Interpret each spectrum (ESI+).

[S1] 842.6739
265.185	15
282.272	19
461.329	73	C28H45O5+
553.370	16
565.522	51	C36H69O4+
662.601	41
665.602	17	C42H81O5+
680.626	100
750.536	25
761.543	25
774.513	38
824.503	26
825.651	13	C48H89O10+ (NH3 lost)
842.669	36	C48H92NO10+ precursor
Annotation: A weak lead: HexCer 42:2;O4, C48H91NO10, [M+H]+. Observed at 10.3 min.

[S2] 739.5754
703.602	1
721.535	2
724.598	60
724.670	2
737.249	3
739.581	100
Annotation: Tentative composition C44H80KN2O4+. This ion alone may not settle the call. Observed at 9.9 min.

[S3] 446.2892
46.066	4	C2H8N+
60.081	5	C3H10N+
86.097	24	C5H12N+
446.294	100	C26H40NO5+ precursor
Annotation: Tentative composition C26H40NO5+. This ion alone may not settle the call. Observed at 10.7 min.

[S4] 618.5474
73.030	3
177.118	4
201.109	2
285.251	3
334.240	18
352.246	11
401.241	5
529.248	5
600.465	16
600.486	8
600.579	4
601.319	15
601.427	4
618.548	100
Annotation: Tentative composition C39H72NO4+. This ion alone may not settle the call. Observed at 11.6 min.

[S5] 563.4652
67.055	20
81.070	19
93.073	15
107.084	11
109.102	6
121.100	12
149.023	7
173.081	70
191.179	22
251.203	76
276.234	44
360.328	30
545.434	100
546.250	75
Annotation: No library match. No confident formula. By mass alone: 109.102 C8H13+, 81.070 C6H9+, 67.055 C5H7+. Observed at 10.0 min.

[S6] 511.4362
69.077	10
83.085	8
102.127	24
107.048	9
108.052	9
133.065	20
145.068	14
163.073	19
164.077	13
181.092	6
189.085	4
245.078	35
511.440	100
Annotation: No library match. No confident formula. By mass alone: 102.127 C6H16N+, 83.085 C6H11+. Observed at 10.2 min.

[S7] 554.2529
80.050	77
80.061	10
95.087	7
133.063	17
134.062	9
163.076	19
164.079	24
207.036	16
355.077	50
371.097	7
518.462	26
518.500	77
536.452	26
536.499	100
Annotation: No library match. No confident formula. By mass alone: 95.087 C7H11+, 80.050 C5H6N+. Observed at 10.7 min.

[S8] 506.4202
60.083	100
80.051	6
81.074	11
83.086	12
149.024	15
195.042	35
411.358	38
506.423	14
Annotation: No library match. No confident formula. By mass alone: 83.086 C6H11+, 80.051 C5H6N+. Observed at 10.0 min.

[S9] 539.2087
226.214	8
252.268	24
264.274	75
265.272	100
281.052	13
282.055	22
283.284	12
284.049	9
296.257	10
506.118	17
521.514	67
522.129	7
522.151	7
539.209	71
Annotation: Tentative composition C24H36NaO12+. This ion alone may not settle the call. Much of the strong signal is not assigned to this ion. Observed at 11.3 min.

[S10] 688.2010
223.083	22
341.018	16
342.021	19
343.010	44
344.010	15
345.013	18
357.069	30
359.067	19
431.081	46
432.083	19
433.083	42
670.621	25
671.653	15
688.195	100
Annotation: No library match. Ranked ion formulas (unconfirmed): C36H34NO13+ (79% of fragment height). Observed at 11.2 min.

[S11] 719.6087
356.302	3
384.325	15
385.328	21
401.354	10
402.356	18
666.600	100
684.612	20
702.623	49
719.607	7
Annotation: Composition C42H84KN2O4+; not identified further. This ion alone may not settle the call. Observed at 11.2 min.

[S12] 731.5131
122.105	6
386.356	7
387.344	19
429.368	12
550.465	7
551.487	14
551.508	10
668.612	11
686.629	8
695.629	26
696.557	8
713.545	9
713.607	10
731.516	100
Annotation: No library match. No confident formula. Observed at 9.9 min.

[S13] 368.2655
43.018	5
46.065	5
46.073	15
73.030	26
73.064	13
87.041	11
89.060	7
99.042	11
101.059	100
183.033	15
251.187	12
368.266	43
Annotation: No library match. No confident formula. By mass alone: 89.060 C4H9O2+, 46.065 C2H8N+. Observed at 11.9 min.

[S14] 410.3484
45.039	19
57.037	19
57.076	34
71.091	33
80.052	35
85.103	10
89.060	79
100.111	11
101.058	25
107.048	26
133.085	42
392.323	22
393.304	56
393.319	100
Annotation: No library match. No confident formula. By mass alone: 100.111 C6H14N+, 89.060 C4H9O2+, 85.103 C6H13+. Commonly read as 89.060 (polyethylene glycol unit), though other structures fit. Observed at 11.3 min.

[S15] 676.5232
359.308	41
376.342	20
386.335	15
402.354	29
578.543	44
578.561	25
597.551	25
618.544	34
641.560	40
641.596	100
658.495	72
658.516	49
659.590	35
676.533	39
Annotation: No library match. No confident formula. Losses from the precursor: H2O to 658.516, H3PO4 to 578.543. Observed at 11.7 min.

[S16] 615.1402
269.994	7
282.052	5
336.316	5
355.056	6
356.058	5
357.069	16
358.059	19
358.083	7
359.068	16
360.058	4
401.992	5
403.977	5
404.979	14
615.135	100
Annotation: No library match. No confident formula. Observed at 10.8 min.

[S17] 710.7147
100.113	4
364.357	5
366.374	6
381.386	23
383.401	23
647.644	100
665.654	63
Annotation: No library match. Ranked ion formulas (unconfirmed): C49H92NO+ (71% of fragment height). Under C49H92NO+: assigned ions: 665.654 C47H85O+, 647.644 C47H83+, 366.374 C24H48NO+, 364.357 C24H46NO+. Losses from the precursor: C2H7N to 665.654. Observed at 10.5 min.

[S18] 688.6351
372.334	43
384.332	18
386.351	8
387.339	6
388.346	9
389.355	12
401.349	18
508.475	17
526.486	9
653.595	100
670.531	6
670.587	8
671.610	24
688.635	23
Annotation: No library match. Ranked ion formulas (unconfirmed): C43H82N3O3+ (86% of fragment height). Losses from the precursor: NH3 to 671.610, H2O + NH3 to 653.595. Observed at 10.3 min.

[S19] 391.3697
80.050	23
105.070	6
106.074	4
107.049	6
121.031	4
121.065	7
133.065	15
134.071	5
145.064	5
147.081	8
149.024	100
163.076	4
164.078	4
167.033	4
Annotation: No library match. No confident formula. By mass alone: 105.070 C8H9+, 80.050 C5H6N+. Observed at 9.8 min.

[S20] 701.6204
105.070	2
131.085	3
355.298	6
367.298	2
384.326	45	C26H42NO+
401.353	39	C26H45N2O+
665.594	100	C44H77N2O2+ (2 H2O lost)
666.577	5	C44H76NO3+ (H2O + NH3 lost)
666.606	4
683.605	22	C44H79N2O3+ (H2O lost)
701.615	34	C44H81N2O4+ precursor
Annotation: Tentatively CCCCCCC(O)CCCCCCCCCCC(=O)NCc1cccc(CNC(=O)CCCCCCCCCCC(O)CCCCCC)c1 or a related isomer (C44H80N2O4, [M+H]+). Class: Fatty Acyls. Observed at 10.0 min.
Ranked candidates for C44H80N2O4 [M+H]+: 0.55 CCCCCCC(O)CCCCCCCCCCC(=O)NCc1cccc(CNC(=O)CCCCCCCCCCC(O)CCCCCC)c1 | 0.05 CCCCCCC(O)CCCCCCCCCCC(=O)NCc1ccc(CNC(=O)CCCCCCCCCCC(O)CCCCCC)cc1 | 0.40 not listed

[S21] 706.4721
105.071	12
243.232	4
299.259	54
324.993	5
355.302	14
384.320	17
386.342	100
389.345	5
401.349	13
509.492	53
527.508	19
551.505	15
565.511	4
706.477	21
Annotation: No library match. Ranked ion formulas (unconfirmed): C36H68NO12+ (86% of fragment height). By mass alone: 105.071 C8H9+. Observed at 11.2 min.

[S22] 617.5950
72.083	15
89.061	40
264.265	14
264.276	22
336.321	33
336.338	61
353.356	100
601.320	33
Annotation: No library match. Ranked ion formulas (unconfirmed): C40H77N2O2+ (50% of fragment height). By mass alone: 89.061 C4H9O2+. Commonly read as 89.061 (polyethylene glycol unit), though other structures fit. Observed at 11.3 min.

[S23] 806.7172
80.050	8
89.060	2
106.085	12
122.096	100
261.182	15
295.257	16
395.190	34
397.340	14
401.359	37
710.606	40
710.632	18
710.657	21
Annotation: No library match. No confident formula. By mass alone: 106.085 C4H12NO2+, 80.050 C5H6N+. Observed at 10.4 min.

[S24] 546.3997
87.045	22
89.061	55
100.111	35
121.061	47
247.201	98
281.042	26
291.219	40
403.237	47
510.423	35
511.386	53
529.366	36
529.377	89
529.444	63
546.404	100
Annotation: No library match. No confident formula. Losses from the precursor: NH3 to 529.377, HCl to 510.423. By mass alone: 100.111 C6H14N+, 89.061 C4H9O2+, 87.045 C4H7O2+. Commonly read as 89.061 (polyethylene glycol unit), though other structures fit. Observed at 10.0 min.

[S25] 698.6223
95.087	5
264.269	20	C18H34N+
265.277	16
282.280	18	C18H36NO+
644.611	31
662.588	20
662.614	9	C42H80NO4+ (2 H2O lost)
680.590	5
680.619	100	C42H82NO5+ (H2O lost)
Annotation: Tentative composition C42H84NO6+. This scan alone may not settle the call. Observed at 10.9 min.

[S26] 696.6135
236.150	3
259.243	4	C19H31+
276.265	9
282.278	8	C18H36NO+
300.292	2
300.307	2
351.318	9
507.484	11
510.471	3
660.555	5
660.595	47	C42H78NO4+ (2 H2O lost)
678.600	100	C42H80NO5+ (H2O lost)
678.649	5
696.603	49
Annotation: Likely formula C42H81NO6 ([M+H]+, ion C42H82NO6+). Observed at 10.4 min.

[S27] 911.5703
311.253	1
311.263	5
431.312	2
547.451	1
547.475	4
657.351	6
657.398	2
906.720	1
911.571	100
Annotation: Tentative composition C47H85NaO13P+. This ion alone may not settle the call. Observed at 10.3 min.

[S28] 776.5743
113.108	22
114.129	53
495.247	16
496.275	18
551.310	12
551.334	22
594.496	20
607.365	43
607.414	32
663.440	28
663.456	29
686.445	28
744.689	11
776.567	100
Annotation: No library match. No confident formula. By mass alone: 114.129 C7H16N+, 113.108 C6H13N2+. Observed at 10.9 min.

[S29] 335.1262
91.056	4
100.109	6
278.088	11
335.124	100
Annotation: Tentative composition C19H20NaO4+. Observed at 10.6 min.

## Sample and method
Source given for the study: unidentified soil organisms
Mass spectrometer: TripleTOF 5600
Study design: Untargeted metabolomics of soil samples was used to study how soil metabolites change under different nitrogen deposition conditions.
Method: positive mode, TripleTOF 5600
Material: soil
Title: Nitrogen deposition soil samples
Keywords: untargeted soil metabolomics
Repository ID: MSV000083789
